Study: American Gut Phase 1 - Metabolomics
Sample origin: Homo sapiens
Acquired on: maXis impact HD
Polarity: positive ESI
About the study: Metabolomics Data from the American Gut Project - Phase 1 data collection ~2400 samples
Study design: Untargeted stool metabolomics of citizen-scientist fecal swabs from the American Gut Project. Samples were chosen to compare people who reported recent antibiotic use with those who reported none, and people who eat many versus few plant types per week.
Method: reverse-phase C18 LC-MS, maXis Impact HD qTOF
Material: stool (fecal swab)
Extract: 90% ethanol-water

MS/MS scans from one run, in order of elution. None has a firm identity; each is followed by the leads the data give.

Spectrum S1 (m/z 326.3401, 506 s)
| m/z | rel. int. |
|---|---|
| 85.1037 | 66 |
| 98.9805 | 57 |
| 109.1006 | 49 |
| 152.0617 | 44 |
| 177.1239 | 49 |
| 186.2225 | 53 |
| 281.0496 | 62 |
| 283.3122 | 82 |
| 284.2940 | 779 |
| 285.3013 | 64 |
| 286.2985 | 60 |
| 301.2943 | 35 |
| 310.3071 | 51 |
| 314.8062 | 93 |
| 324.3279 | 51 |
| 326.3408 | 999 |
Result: Ion formula probably C21H44NO+.
Assigned peaks: 326.3408 C21H44NO+ (precursor); 310.3071 C20H40NO+; 284.2940 C18H38NO+; 109.1006 C8H13+

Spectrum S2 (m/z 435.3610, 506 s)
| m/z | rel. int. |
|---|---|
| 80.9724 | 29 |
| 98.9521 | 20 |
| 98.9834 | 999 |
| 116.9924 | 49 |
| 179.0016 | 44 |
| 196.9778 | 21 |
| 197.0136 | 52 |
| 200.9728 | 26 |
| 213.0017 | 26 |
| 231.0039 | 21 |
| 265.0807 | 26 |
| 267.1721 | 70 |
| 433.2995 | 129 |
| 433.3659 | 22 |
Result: [M+H]+ of C24H51O4P; best candidate, uncertain: Tris(2-ethylhexyl)phosphate, CCCCC(CC)COP(=O)(OCC(CC)CCCC)OCC(CC)CCCC. Class: Organic phosphoric acids and derivatives.
Structure candidates for C24H51O4P [M+H]+, most likely first: Tris(2-ethylhexyl)phosphate, CCCCC(CC)COP(=O)(OCC(CC)CCCC)OCC(CC)CCCC: 65%; dodecyl dihexyl phosphate, CCCCCCCCCCCCOP(=O)(OCCCCCC)OCCCCCC: 8%; trioctyl phosphate, CCCCCCCCOP(=O)(OCCCCCCCC)OCCCCCCCC: 6%; didodecyl hydrogen phosphate, CCCCCCCCCCCCOP(=O)(O)OCCCCCCCCCCCC: 3%; none of these: 18%
Assigned peaks: 98.9834 H4O4P+

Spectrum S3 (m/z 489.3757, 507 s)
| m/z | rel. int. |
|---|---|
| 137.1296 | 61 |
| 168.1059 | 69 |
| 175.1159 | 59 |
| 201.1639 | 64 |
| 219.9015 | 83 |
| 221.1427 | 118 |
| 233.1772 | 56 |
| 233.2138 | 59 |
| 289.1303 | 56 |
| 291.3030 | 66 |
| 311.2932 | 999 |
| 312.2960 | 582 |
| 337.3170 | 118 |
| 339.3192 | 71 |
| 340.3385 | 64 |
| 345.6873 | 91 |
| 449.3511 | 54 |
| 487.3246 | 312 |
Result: Ion formula probably C27H53O7+. This scan alone may not settle the call.

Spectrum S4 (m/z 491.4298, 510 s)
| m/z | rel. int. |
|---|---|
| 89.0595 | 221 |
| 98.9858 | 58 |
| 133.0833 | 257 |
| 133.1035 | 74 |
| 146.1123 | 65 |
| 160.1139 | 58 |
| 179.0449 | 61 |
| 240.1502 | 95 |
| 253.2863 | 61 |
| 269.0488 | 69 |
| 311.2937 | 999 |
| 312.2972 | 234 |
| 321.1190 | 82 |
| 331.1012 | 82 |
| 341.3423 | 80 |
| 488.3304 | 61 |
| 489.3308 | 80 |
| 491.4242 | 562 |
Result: Ion formula probably C28H59O6+. This scan alone may not settle the call. Some main peaks are unassigned, so the spectrum may be mixed.

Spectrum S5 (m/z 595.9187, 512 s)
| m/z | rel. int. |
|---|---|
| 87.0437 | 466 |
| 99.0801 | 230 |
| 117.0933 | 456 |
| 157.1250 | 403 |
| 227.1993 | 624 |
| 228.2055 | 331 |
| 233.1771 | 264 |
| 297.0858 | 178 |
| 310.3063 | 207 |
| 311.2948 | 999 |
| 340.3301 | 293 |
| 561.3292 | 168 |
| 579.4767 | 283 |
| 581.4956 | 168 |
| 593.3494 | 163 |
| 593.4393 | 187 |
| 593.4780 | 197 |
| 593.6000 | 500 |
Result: By mass alone: 99.0801 C6H11O+, 87.0437 C4H7O2+. No formula scored well. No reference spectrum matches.

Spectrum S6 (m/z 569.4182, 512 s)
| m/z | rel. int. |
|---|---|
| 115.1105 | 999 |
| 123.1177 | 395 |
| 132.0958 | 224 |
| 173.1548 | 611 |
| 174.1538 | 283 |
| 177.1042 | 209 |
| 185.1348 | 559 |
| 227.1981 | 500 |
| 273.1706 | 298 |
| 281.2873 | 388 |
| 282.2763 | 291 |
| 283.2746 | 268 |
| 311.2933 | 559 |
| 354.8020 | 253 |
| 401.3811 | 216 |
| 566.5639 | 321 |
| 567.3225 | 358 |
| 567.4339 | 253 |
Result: Ion formula probably C36H57O5+.

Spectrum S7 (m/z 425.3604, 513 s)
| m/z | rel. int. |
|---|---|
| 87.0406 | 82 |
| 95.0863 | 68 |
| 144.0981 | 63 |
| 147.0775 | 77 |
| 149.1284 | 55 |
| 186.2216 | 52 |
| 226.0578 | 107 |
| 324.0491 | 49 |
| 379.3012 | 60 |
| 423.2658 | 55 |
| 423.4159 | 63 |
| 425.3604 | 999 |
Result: Ion formula probably C26H49O4+. This scan alone may not settle the call.

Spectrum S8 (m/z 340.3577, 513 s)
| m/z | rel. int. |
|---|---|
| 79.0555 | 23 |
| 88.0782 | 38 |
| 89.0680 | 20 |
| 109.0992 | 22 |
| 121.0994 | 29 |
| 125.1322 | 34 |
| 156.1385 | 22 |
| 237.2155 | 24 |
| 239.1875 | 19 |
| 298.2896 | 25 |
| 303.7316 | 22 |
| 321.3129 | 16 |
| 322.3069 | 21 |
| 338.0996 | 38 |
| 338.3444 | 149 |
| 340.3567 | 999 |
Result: Ion formula C22H46NO+; adduct and structure open. This scan alone may not settle the call.

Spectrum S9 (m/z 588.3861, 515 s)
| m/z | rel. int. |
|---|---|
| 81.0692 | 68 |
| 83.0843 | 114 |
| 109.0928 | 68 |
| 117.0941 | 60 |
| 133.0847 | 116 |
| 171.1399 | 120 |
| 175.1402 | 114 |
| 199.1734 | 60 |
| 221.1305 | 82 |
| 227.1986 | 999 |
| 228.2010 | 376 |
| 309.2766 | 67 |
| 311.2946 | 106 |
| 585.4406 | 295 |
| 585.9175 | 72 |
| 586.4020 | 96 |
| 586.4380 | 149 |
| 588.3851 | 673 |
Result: Ion formula probably C34H54NO7+. This scan alone may not settle the call.
Structure candidates for C34H50O7 [M+NH4]+, most likely first: carbenoxolone, CC1(C(=O)O)CCC2(C)CCC3(C)C(=CC(=O)C4C5(C)CCC(OC(=O)CCC(=O)O)C(C)(C)C5CCC43C)C2C1: 25%; none of these: 75%
Assigned peaks: 588.3851 C34H54NO7+ (precursor); 309.2766 C20H37O2+; 227.1986 C14H27O2+; 221.1305 C17H17+; 83.0843 C6H11+; 81.0692 C6H9+

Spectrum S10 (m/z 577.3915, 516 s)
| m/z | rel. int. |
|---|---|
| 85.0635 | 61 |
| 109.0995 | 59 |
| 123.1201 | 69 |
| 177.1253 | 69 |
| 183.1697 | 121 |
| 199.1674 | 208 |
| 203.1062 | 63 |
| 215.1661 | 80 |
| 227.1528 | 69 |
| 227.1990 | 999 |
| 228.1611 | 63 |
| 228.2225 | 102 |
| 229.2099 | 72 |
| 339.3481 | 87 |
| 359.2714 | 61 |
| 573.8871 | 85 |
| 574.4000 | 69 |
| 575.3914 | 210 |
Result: Ion formula probably C30H57O10+.
Assigned peaks: 227.1990 C14H27O2+; 199.1674 C12H23O2+; 177.1253 C12H17O+; 109.0995 C8H13+; 85.0635 C5H9O+

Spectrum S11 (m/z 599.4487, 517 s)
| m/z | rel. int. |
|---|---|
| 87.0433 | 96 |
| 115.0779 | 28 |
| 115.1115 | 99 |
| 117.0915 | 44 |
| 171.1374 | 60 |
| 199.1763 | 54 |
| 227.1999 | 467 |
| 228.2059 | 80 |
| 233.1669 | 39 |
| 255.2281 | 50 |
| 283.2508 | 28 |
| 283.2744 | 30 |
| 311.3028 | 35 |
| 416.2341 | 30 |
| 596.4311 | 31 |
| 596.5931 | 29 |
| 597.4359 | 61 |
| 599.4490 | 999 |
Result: By mass alone: 171.1374 C10H19O2+, 115.1115 C7H15O+, 87.0433 C4H7O2+. No formula scored well. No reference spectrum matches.

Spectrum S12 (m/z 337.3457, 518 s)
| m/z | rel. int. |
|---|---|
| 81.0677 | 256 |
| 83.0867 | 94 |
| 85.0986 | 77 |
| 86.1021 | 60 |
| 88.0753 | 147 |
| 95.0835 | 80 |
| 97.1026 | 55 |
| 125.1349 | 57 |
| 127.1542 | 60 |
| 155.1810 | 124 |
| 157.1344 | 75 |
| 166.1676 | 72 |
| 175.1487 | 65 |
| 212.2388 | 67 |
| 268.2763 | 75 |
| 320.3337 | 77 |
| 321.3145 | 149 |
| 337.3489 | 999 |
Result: By mass alone: 88.0753 C4H10NO+. No formula scored well. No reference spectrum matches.

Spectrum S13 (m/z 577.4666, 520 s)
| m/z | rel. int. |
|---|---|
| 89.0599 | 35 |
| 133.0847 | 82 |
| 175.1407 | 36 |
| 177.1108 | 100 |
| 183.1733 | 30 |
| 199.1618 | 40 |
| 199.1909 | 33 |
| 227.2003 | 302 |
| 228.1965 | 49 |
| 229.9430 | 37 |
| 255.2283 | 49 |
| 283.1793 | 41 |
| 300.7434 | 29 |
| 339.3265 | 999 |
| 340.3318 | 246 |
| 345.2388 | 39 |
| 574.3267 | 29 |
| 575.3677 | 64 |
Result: Ion formula probably C32H65O8+. This scan alone may not settle the call.

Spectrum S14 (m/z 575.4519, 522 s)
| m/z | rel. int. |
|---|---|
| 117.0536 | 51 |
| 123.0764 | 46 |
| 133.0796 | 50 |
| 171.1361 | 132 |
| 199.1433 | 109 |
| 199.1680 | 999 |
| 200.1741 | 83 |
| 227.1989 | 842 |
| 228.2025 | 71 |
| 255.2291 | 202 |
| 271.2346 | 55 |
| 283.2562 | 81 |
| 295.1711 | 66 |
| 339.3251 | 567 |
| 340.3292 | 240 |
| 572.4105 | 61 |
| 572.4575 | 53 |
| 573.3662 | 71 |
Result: Ion formula probably C32H63O8+. This scan alone may not settle the call.
Assigned peaks: 255.2291 C16H31O2+; 227.1989 C14H27O2+; 199.1680 C12H23O2+; 171.1361 C10H19O2+; 117.0536 C5H9O3+

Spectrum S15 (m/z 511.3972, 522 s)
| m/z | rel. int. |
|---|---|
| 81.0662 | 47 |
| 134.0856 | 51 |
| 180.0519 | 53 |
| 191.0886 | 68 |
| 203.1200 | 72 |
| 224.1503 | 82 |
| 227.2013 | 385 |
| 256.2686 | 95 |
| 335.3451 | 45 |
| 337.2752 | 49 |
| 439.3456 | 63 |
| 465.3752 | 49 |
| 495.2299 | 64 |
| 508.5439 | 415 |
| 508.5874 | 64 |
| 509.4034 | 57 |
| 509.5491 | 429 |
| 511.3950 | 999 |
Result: Ion formula probably C28H56NaO6+. This scan alone may not settle the call.

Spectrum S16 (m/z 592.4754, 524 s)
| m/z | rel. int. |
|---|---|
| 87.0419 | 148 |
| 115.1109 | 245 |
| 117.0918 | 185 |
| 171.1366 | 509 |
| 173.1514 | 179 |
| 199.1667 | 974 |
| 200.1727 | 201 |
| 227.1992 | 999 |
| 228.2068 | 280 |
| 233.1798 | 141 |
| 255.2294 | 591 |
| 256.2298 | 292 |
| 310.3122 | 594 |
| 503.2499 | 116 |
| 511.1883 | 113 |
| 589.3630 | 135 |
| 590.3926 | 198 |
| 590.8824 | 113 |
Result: By mass alone: 171.1366 C10H19O2+, 115.1109 C7H15O+. No formula scored well. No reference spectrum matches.

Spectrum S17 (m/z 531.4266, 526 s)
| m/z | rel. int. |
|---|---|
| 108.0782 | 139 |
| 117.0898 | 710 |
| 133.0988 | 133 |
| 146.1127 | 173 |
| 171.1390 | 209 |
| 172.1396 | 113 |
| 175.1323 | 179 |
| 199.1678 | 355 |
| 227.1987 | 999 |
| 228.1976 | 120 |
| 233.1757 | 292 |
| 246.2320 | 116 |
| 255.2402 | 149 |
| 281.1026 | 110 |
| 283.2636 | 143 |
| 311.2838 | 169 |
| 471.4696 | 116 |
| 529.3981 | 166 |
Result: Ion formula C30H59O7+; adduct and structure open. This scan alone may not settle the call.
Structure candidates for C30H58O7 [M+H]+, most likely first: CCCCCCCCC(=O)OCC(C)OCC(C)OCC(C)OCC(C)OC(=O)CCCCCCCC: 7%; CC(C)CCCCCC(=O)OCC(C)OCC(C)OCC(C)OCC(C)OC(=O)CCCCCC(C)C: 4%; none of these: 89%
Assigned peaks: 246.2320 C18H30+•; 227.1987 C14H27O2+; 199.1678 C12H23O2+; 175.1323 C9H19O3+; 117.0898 C6H13O2+

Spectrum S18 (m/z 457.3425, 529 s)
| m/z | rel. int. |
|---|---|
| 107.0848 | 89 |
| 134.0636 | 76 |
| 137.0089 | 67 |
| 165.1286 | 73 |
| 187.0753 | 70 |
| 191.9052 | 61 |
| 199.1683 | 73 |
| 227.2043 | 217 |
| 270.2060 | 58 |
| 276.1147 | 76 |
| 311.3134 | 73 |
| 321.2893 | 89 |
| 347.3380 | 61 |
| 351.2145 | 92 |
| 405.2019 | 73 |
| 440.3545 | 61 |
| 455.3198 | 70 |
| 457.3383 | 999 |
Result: Ion formula probably C24H51NaO4P+. This scan alone may not settle the call.

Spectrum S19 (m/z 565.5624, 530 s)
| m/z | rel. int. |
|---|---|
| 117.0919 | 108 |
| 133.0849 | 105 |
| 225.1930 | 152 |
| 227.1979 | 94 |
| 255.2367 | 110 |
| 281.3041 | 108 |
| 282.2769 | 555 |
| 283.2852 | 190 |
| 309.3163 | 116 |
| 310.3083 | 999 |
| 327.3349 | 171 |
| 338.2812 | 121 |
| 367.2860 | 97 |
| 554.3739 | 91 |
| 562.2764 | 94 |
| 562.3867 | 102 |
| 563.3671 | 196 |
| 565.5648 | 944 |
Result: Likely formula C36H72N2O2 ([M+H]+, ion C36H73N2O2+). This scan alone may not settle the call.
Structure candidates for C36H72N2O2 [M+H]+, most likely first: N-[2-(hexadecanoylamino)ethyl]octadecanamide, CCCCCCCCCCCCCCCCCC(=O)NCCNC(=O)CCCCCCCCCCCCCCC: 15%; N-[4-(hexadecanoylamino)butyl]hexadecanamide, CCCCCCCCCCCCCCCC(=O)NCCCCNC(=O)CCCCCCCCCCCCCCC: 6%; none of these: 79%
Assigned peaks: 565.5648 C36H73N2O2+ (precursor); 327.3349 C20H43N2O+; 310.3083 C20H40NO+; 282.2769 C18H36NO+; 227.1979 C14H27O2+

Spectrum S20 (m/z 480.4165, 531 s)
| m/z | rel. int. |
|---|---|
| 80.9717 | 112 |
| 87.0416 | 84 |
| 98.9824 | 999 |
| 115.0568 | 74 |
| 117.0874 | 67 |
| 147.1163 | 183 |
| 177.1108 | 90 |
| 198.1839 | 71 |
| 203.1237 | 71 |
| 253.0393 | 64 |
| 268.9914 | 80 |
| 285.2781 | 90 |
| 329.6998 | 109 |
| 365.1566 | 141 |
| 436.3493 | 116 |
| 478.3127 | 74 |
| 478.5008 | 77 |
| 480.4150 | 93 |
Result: Likely formula C26H55O4P ([M+NH4]+, ion C26H59NO4P+). Class: Organic phosphoric acids and derivatives. This scan alone may not settle the call.
Structure candidates for C26H55O4P [M+NH4]+, most likely first: didodecyl ethyl phosphate, CCCCCCCCCCCCOP(=O)(OCC)OCCCCCCCCCCCC: 26%; none of these: 74%
Assigned peaks: 480.4150 C26H59NO4P+ (precursor); 198.1839 C12H24NO+; 147.1163 C11H15+; 98.9824 H4O4P+

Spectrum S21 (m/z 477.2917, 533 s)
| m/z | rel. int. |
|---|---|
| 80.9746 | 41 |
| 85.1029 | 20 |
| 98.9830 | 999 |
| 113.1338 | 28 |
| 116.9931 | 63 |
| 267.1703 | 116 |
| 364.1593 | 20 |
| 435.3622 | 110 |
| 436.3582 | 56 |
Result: Ranked ion formulas (unconfirmed): C24H42N2NaO6+ (47% of fragment height). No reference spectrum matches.

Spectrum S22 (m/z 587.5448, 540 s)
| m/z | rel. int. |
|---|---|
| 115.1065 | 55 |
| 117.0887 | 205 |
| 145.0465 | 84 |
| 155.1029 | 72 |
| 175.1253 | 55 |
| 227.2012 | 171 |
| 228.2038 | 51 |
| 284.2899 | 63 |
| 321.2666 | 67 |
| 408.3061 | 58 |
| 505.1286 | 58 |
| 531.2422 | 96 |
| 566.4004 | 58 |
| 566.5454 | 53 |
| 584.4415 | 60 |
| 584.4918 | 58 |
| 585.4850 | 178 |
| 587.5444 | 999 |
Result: Ion formula probably C36H72N2NaO2+. Another ion of the same compound would help confirm this.

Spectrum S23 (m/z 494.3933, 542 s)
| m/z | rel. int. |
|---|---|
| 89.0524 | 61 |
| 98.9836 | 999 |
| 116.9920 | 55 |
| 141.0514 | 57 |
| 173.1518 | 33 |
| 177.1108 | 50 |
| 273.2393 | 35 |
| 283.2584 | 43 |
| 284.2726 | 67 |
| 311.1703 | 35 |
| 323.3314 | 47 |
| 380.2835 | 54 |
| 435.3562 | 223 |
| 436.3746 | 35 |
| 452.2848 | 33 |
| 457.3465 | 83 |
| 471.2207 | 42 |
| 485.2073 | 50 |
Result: Ion formula probably C26H57NO5P+. This scan alone may not settle the call.
Assigned peaks: 435.3562 C24H52O4P+; 98.9836 H4O4P+

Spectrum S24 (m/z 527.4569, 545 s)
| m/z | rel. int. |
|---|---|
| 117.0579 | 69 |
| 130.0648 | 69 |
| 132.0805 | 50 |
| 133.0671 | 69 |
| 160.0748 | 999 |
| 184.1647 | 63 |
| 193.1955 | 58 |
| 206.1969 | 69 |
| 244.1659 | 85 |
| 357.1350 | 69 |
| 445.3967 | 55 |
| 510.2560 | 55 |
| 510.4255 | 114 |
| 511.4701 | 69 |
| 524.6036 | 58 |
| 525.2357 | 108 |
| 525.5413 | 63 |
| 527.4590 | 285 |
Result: Tentatively N-lignoceroyl-5-hydroxytryptamide, CCCCCCCCCCCCCCCCCCCCCCCC(=O)NCCc1c[nH]c2ccc(O)cc12 or a related isomer (C34H58N2O2, [M+H]+). Class: Indoles and derivatives.
Structure candidates for C34H58N2O2 [M+H]+, most likely first: N-lignoceroyl-5-hydroxytryptamide, CCCCCCCCCCCCCCCCCCCCCCCC(=O)NCCc1c[nH]c2ccc(O)cc12: 52%; none of these: 48%
Assigned peaks: 527.4590 C34H59N2O2+ (precursor); 510.4255 C34H56NO2+; 160.0748 C10H10NO+; 132.0805 C9H10N+; 130.0648 C9H8N+

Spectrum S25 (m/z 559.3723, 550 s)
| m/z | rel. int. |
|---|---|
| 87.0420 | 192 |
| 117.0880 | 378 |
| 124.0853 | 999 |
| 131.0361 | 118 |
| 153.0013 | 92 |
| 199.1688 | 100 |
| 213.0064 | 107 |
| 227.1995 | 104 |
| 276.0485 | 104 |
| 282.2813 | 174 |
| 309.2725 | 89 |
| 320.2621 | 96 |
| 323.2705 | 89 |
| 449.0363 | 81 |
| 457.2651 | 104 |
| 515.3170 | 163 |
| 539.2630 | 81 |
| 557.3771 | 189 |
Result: By mass alone: 124.0853 C6H10N3+. No formula scored well. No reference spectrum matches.
